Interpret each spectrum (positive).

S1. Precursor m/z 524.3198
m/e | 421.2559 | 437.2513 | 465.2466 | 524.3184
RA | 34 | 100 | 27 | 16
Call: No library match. Candidate ion formulas, none certain: C26H47NNaO8+ (94% of fragment height); C32H46NO3S+ (94% of fragment height). Top candidate: [M+Na]+ of C26H47NO8. Assuming C26H47NNaO8+: assigned ions: 465.2466 C23H38NaO8+, 437.2513 C22H38NaO7+, 421.2559 C22H38NaO6+. Neutral losses: C3H9N to 465.2466. Eluted at 7.6 min.

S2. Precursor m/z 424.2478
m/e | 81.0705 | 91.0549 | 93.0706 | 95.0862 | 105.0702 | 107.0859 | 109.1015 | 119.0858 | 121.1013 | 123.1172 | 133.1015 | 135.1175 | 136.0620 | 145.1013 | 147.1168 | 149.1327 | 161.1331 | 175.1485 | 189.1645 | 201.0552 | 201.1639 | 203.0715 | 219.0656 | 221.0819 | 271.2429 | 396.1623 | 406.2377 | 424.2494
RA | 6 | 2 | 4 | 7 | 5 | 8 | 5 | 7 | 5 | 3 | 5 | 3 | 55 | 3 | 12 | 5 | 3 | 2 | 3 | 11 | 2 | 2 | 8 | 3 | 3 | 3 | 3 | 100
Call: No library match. No confident formula. Fragments with one fitting formula: 161.1331 C12H17+, 149.1327 C11H17+, 147.1168 C11H15+, 136.0620 C5H6N5+, 135.1175 C10H15+, 133.1015 C10H13+, 121.1013 C9H13+, 119.0858 C9H11+, 109.1015 C8H13+, 107.0859 C8H11+, 105.0702 C8H9+, 95.0862 C7H11+, 93.0706 C7H9+, 81.0705 C6H9+. Eluted at 7.7 min.

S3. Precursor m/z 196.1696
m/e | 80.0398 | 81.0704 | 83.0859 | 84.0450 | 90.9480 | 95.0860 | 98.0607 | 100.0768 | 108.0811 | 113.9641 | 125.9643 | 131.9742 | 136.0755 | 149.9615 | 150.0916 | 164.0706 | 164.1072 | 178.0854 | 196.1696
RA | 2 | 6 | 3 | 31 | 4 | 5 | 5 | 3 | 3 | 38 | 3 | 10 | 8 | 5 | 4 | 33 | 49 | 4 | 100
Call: Best ion formula, uncertain: C12H22NO+. Eluted at 7.7 min.

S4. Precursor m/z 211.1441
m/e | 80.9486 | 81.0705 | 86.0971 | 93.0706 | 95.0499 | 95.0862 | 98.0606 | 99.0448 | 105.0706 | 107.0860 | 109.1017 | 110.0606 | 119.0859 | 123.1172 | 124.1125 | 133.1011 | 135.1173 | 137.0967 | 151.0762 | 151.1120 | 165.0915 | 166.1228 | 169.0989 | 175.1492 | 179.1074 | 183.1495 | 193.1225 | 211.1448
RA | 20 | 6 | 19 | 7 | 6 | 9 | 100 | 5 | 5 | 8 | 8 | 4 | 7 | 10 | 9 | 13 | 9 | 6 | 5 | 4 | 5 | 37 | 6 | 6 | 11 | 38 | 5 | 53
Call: Best ion formula, uncertain: C11H19N2O2+. Likely class: Carboxylic acids and derivatives. Estimated probability 0.86. Eluted at 7.7 min.
Assigned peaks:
81.0705 = C6H9+
86.0971 = C5H12N+
93.0706 = C7H9+
95.0499 = C6H7O+
95.0862 = C7H11+
98.0606 = C5H8NO+
99.0448 = C5H7O2+
105.0706 = C8H9+
107.0860 = C8H11+
109.1017 = C8H13+
110.0606 = C6H8NO+
119.0859 = C9H11+ loss of C2H8N2O2
123.1172 = C9H15+ loss of C2H4N2O2
124.1125 = C8H14N+ loss of C3H5NO2
133.1011 = C10H13+ loss of CH6N2O2
135.1173 = C10H15+ loss of CH4N2O2
137.0967 = C9H13O+ loss of C2H6N2O
151.0762 = C9H11O2+ loss of C2H8N2
151.1120 = C10H15O+ loss of CH4N2O
165.0915 = C10H13O2+ loss of CH6N2
166.1228 = C10H16NO+ loss of CH3NO
183.1495 = C10H19N2O+ loss of CO
211.1448 = C11H19N2O2+ precursor
Possible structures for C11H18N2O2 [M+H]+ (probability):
Cyclo(proline-leucine), CC(C)CC1NC(=O)C2CCCN2C1=O, p=10%
CC(C)CC1C(=O)NC2CCCC(=O)N21, p=5%
other, p=85%

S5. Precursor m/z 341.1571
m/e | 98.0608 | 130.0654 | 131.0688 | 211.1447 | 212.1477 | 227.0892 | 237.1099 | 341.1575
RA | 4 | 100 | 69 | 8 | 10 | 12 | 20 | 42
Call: Composition C15H26NaO7+; not identified further. A better scan would help confirm this. Eluted at 7.8 min.

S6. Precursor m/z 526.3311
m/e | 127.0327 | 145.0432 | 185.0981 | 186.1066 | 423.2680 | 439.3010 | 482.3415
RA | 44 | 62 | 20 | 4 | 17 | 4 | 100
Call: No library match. Candidate ion formulas, none certain: C27H48N3O5S+ (91% of fragment height). Neutral losses: CO2 to 482.3415. Eluted at 7.8 min.

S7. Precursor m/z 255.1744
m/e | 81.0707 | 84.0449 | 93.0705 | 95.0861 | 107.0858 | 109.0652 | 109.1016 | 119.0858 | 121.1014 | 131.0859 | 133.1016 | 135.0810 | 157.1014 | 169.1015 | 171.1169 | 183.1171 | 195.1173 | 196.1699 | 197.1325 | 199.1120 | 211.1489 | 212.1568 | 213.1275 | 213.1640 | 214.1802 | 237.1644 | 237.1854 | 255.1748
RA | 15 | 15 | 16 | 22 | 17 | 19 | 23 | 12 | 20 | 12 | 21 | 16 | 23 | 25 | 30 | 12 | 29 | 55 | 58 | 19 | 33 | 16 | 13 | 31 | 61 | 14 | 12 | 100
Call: Composition C18H23O+; not identified further. Estimated probability 1.00. Eluted at 7.9 min.
Assigned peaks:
81.0707 = C6H9+
93.0705 = C7H9+
95.0861 = C7H11+
107.0858 = C8H11+
109.0652 = C7H9O+
109.1016 = C8H13+
119.0858 = C9H11+
121.1014 = C9H13+
131.0859 = C10H11+
133.1016 = C10H13+
135.0810 = C9H11O+
157.1014 = C12H13+ loss of C6H10O
169.1015 = C13H13+ loss of C5H10O
171.1169 = C13H15+ loss of C5H8O
183.1171 = C14H15+ loss of C4H8O
195.1173 = C15H15+ loss of C3H8O
197.1325 = C15H17+ loss of C3H6O
199.1120 = C14H15O+ loss of C4H8
211.1489 = C16H19+ loss of C2H4O
212.1568 = C16H20+•
213.1275 = C15H17O+ loss of C3H6
213.1640 = C16H21+ loss of C2H2O
237.1644 = C18H21+ loss of H2O
255.1748 = C18H23O+ precursor

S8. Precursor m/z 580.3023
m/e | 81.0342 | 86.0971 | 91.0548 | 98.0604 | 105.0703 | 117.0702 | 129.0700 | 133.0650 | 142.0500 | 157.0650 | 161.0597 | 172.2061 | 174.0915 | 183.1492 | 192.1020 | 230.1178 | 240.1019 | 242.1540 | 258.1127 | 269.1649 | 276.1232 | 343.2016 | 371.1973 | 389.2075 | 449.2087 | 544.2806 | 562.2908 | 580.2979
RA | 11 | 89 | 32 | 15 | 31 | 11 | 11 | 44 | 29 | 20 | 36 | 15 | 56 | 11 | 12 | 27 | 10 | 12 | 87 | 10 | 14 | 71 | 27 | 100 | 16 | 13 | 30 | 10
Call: Likely formula C32H41N3O7 ([M+H]+, ion C32H42N3O7+). Likely class: Carboxylic acids and derivatives. Estimated probability 0.85. Eluted at 8.0 min.
Assigned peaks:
81.0342 = C5H5O+
86.0971 = C5H12N+
91.0548 = C7H7+
98.0604 = C5H8NO+
105.0703 = C8H9+
117.0702 = C9H9+
129.0700 = C10H9+
133.0650 = C9H9O+
142.0500 = C6H8NO3+
157.0650 = C11H9O+
161.0597 = C10H9O2+
172.2061 = C11H26N+
174.0915 = C11H12NO+
183.1492 = C10H19N2O+
192.1020 = C11H14NO2+
230.1178 = C14H16NO2+
240.1019 = C15H14NO2+
242.1540 = C16H20NO+
258.1127 = C15H16NO3+
269.1649 = C17H21N2O+
276.1232 = C15H18NO4+
343.2016 = C20H27N2O3+
371.1973 = C21H27N2O4+
389.2075 = C21H29N2O5+
449.2087 = C26H29N2O5+
544.2806 = C32H38N3O5+ loss of 2 H2O
562.2908 = C32H40N3O6+ loss of H2O
580.2979 = C32H42N3O7+ precursor

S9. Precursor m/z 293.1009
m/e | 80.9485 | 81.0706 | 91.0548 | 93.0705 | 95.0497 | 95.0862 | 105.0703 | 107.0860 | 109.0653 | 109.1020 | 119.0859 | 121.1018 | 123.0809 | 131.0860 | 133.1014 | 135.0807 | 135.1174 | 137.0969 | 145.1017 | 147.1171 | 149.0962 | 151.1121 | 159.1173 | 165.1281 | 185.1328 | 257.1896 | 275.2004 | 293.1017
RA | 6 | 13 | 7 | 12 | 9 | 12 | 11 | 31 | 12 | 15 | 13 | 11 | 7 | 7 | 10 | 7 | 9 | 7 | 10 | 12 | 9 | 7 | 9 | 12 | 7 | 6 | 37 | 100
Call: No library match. No confident formula. Fragments with one fitting formula: 165.1281 C11H17O+, 159.1173 C12H15+, 151.1121 C10H15O+, 149.0962 C10H13O+, 147.1171 C11H15+, 145.1017 C11H13+, 135.1174 C10H15+, 135.0807 C9H11O+, 133.1014 C10H13+, 131.0860 C10H11+, 123.0809 C8H11O+, 121.1018 C9H13+, 119.0859 C9H11+, 109.0653 C7H9O+, 107.0860 C8H11+, 105.0703 C8H9+, 95.0862 C7H11+, 95.0497 C6H7O+, 93.0705 C7H9+, 91.0548 C7H7+. Eluted at 8.1 min.

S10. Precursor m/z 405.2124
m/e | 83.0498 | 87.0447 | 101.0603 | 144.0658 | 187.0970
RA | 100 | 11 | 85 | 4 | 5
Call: Likely formula C19H32O9 ([M+H]+, ion C19H33O9+). Estimated probability 0.90. Eluted at 8.2 min.
Assigned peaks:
83.0498 = C5H7O+
87.0447 = C4H7O2+
101.0603 = C5H9O2+
187.0970 = C9H15O4+

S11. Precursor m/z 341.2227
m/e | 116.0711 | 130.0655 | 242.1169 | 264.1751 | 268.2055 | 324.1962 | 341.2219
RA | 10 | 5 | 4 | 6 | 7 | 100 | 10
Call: Tentatively CC(C)=CCCC(C)=CCNC(Cc1c[nH]c2ccccc12)C(=O)O or a related isomer (C21H28N2O2, [M+H]+). Estimated probability 0.55. Eluted at 8.2 min.
Assigned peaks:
116.0711 = C5H10NO2+
130.0655 = C9H8N+
264.1751 = C19H22N+ loss of C2H7NO2
324.1962 = C21H26NO2+ loss of NH3
341.2219 = C21H29N2O2+ precursor
Possible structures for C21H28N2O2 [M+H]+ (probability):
CCCCCC=CC=CCNC(Cc1c[nH]c2ccccc12)C(=O)O, p=29%
CC(C)=CCCC(C)=CCNC(Cc1c[nH]c2ccccc12)C(=O)O, p=27%
other, p=44%

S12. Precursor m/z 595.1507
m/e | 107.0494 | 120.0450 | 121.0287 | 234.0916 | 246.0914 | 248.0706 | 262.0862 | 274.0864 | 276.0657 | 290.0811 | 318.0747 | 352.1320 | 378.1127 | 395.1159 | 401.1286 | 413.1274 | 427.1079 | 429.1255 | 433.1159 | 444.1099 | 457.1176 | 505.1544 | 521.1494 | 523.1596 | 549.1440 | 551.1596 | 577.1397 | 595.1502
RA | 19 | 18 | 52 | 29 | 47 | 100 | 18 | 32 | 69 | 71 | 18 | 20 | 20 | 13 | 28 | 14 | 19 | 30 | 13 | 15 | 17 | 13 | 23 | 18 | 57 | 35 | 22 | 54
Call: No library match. Candidate ion formulas, none certain: C36H23N2O7+ (95% of fragment height). Fragments with one fitting formula: 107.0494 C7H7O+. Eluted at 8.3 min.

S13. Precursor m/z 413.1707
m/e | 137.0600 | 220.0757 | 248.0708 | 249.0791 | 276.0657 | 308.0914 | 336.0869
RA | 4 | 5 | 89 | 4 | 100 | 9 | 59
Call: Likely formula C22H21NO6 ([M+NH4]+, ion C22H25N2O6+). Estimated probability 0.71. Eluted at 8.3 min.
Assigned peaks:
137.0600 = C8H9O2+
220.0757 = C15H10NO+
248.0708 = C16H10NO2+
336.0869 = C19H14NO5+ loss of C3H11NO

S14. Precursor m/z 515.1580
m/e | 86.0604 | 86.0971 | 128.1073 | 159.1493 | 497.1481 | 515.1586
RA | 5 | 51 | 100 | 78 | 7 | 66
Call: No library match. No confident formula. Fragments with one fitting formula: 159.1493 C8H19N2O+, 128.1073 C7H14NO+, 86.0971 C5H12N+. Eluted at 8.3 min.

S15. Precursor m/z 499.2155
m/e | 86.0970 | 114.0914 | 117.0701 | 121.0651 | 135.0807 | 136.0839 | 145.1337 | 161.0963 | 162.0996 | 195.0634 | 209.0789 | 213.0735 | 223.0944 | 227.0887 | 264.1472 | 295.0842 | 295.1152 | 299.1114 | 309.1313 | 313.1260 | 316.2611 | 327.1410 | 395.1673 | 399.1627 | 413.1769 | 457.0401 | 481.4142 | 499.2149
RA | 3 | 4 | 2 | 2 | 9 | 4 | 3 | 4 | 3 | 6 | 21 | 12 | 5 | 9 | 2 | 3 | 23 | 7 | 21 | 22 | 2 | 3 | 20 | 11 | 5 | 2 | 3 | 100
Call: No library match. No confident formula. Fragments with one fitting formula: 145.1337 C7H17N2O+, 135.0807 C9H11O+, 121.0651 C8H9O+, 117.0701 C9H9+, 114.0914 C6H12NO+, 86.0970 C5H12N+. Eluted at 8.3 min.

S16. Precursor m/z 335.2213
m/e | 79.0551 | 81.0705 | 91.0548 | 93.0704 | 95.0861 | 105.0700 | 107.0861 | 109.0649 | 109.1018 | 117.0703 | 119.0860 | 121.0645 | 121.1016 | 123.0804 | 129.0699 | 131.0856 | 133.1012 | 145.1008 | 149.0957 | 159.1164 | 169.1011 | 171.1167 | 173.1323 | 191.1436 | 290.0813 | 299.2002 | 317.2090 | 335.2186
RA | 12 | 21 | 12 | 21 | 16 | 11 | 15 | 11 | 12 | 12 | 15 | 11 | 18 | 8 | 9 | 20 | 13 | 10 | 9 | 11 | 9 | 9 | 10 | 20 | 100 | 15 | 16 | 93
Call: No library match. No confident formula. Neutral losses: 2 H2O to 299.2002. Fragments with one fitting formula: 171.1167 C13H15+, 133.1012 C10H13+, 131.0856 C10H11+, 129.0699 C10H9+, 123.0804 C8H11O+, 121.1016 C9H13+, 119.0860 C9H11+, 117.0703 C9H9+, 109.1018 C8H13+, 109.0649 C7H9O+, 107.0861 C8H11+, 105.0700 C8H9+, 95.0861 C7H11+, 93.0704 C7H9+, 91.0548 C7H7+, 81.0705 C6H9+. Eluted at 8.4 min.

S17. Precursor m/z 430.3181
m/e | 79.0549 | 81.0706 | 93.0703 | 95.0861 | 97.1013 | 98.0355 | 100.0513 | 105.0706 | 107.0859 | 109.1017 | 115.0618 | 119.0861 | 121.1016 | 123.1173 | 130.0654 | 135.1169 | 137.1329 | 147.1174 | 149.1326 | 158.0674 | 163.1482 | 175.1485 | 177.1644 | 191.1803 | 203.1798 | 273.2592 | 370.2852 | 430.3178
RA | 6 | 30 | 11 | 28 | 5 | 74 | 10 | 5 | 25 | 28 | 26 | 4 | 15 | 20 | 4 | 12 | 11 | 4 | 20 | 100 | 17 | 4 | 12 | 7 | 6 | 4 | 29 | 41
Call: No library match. Candidate ion formulas, none certain: C24H40N5O2+ (88% of fragment height). Fragments with one fitting formula: 163.1482 C12H19+, 149.1326 C11H17+, 137.1329 C10H17+, 135.1169 C10H15+, 123.1173 C9H15+, 121.1016 C9H13+, 109.1017 C8H13+, 107.0859 C8H11+, 98.0355 C3H4N3O+, 95.0861 C7H11+, 93.0703 C7H9+. Eluted at 8.4 min.

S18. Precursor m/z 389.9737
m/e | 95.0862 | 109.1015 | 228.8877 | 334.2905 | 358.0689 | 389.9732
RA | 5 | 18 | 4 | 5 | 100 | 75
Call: Composition C18H10BrNNaO3+; not identified further. Another ion of the same compound would help confirm this. Much of the strong signal is not assigned to this ion. Eluted at 8.5 min.

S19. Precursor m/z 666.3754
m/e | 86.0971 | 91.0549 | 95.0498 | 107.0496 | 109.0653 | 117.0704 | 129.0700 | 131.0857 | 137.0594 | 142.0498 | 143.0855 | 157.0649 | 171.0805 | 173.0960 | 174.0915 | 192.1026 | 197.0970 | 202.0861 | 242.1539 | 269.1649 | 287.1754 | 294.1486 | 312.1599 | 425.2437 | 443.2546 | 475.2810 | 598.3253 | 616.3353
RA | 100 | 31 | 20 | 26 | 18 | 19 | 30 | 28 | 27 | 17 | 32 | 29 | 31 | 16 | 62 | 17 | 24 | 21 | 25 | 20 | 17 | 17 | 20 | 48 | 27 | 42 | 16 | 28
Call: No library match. Candidate ion formulas, none certain: C37H52N3O8+ (91% of fragment height). Fragments with one fitting formula: 173.0960 C12H13O+, 171.0805 C12H11O+, 143.0855 C11H11+, 142.0498 C6H8NO3+, 131.0857 C10H11+, 129.0700 C10H9+, 117.0704 C9H9+, 109.0653 C7H9O+, 107.0496 C7H7O+, 95.0498 C6H7O+, 91.0549 C7H7+, 86.0971 C5H12N+. Eluted at 8.5 min.

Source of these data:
Source given for the study: environmental samples
Mass spectrometer: Q Exactive
Preparation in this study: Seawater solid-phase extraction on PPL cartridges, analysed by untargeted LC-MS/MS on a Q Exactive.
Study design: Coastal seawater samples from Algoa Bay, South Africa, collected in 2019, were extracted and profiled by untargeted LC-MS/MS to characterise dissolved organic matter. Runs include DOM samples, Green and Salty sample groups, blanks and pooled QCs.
Extract: PPL solid-phase extraction
Material: coastal sea water DOM
Data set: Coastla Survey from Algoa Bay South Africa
